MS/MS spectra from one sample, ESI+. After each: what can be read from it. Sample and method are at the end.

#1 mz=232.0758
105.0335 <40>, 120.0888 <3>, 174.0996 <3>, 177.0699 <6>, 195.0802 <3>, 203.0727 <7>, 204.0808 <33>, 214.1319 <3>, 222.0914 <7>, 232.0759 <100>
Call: Tentative composition C16H10NO+. Another ion of the same compound would help confirm this. Confidence 0.86. RT = 613 s.
Peak assignments: 232.0759 C16H10NO+ (precursor); 204.0808 C15H10N+ (loss of CO); 203.0727 C15H9N+•; 177.0699 C14H9+ (loss of C2HNO); 105.0335 C7H5O+

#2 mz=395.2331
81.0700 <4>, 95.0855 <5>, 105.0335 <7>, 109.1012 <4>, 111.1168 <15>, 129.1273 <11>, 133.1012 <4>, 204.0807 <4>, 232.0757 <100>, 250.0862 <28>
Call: Composition C24H31N2O3+; not identified further. Some main peaks are unassigned, so the spectrum may be mixed. RT = 613 s

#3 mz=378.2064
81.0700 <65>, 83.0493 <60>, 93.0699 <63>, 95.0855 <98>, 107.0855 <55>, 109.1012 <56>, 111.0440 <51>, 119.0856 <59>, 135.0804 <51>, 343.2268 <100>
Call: Tentative composition C24H28NO3+. Another ion of the same compound would help confirm this. Confidence 0.86. RT = 614 s.
Peak assignments: 135.0804 C9H11O+; 119.0856 C9H11+; 111.0440 C6H7O2+; 109.1012 C8H13+; 107.0855 C8H11+; 95.0855 C7H11+; 93.0699 C7H9+; 83.0493 C5H7O+; 81.0700 C6H9+

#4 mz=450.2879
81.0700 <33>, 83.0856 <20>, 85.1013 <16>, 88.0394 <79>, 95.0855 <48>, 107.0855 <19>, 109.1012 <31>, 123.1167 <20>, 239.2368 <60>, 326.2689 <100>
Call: Ranked ion formulas (unconfirmed): C22H44NO6S+ 0.63. If C22H44NO6S+: fragments: 326.2689 C19H36NO3+, 239.2368 C16H31O+, 123.1167 C9H15+, 109.1012 C8H13+, 107.0855 C8H11+, 95.0855 C7H11+, 88.0394 C3H6NO2+, 85.1013 C6H13+, 83.0856 C6H11+, 81.0700 C6H9+. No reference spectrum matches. RT = 614 s

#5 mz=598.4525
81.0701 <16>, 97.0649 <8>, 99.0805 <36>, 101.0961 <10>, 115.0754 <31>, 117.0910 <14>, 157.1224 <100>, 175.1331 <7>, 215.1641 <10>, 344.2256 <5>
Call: Likely formula C30H60O10 ([M+NH4]+, ion C30H64NO10+). Likely class: Organooxygen compounds. Confidence 0.88. RT = 617 s.
Possible structures for C30H60O10 [M+NH4]+ (probability): 16% C=CCOCC(C)OCC(C)OCC(C)OCC(C)OCC(C)OCC(C)OCC(C)OCC(C)OCC(C)O (in silico); 4% C=CCOC(C)COC(C)COC(C)COC(C)COC(C)COC(C)COC(C)COC(C)COC(C)CO (in silico); 3% 1,5,9,13,17,21,25,29,33,37-decaoxacyclotetracontane, C1COCCCOCCCOCCCOCCCOCCCOCCCOCCCOCCCOCCCOC1; 77% none of these
Peak assignments: 215.1641 C12H23O3+; 175.1331 C9H19O3+; 157.1224 C9H17O2+; 117.0910 C6H13O2+; 115.0754 C6H11O2+; 101.0961 C6H13O+; 99.0805 C6H11O+; 97.0649 C6H9O+; 81.0701 C6H9+

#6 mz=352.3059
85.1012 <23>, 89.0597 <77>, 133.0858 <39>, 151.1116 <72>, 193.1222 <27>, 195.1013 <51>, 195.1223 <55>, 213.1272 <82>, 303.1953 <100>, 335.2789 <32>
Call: Composition C18H42NO5+; not identified further. This scan alone may not settle the call. RT = 618 s

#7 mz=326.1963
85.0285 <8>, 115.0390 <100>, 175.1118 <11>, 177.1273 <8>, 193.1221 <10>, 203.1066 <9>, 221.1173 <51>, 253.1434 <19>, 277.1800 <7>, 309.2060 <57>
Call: Tentative composition C17H28NO5+. Confidence 0.88. RT = 618 s.
Peak assignments: 253.1434 C14H21O4+ (loss of C3H7NO); 221.1173 C13H17O3+; 193.1221 C12H17O2+; 177.1273 C12H17O+; 175.1118 C12H15O+; 115.0390 C5H7O3+; 85.0285 C4H5O2+

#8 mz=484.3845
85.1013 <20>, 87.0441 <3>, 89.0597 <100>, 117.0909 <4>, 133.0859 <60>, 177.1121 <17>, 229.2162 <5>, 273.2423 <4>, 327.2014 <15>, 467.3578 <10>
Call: Tentatively CCCCCCCCCCOCCOCCOCCOCCOCCOCCOCCO or a related isomer (C24H50O8, [M+NH4]+). Likely class: Organooxygen compounds. Confidence 0.66. RT = 620 s.
Possible structures for C24H50O8 [M+NH4]+ (probability): 66% CCCCCCCCCCOCCOCCOCCOCCOCCOCCOCCO; 34% none of these
Peak assignments: 467.3578 C24H51O8+ (loss of NH3); 327.2014 C14H31O8+; 229.2162 C14H29O2+; 177.1121 C8H17O4+; 133.0859 C6H13O3+; 89.0597 C4H9O2+; 85.1013 C6H13+

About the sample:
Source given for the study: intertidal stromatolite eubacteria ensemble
Acquired on: Q Exactive
Sample: material: pool water (dissolved organic matter); method: C18 reverse phase, positive ESI, Q Exactive; setting: stromatolite barrage pool; extract: methanol (100%); site: S3
Project: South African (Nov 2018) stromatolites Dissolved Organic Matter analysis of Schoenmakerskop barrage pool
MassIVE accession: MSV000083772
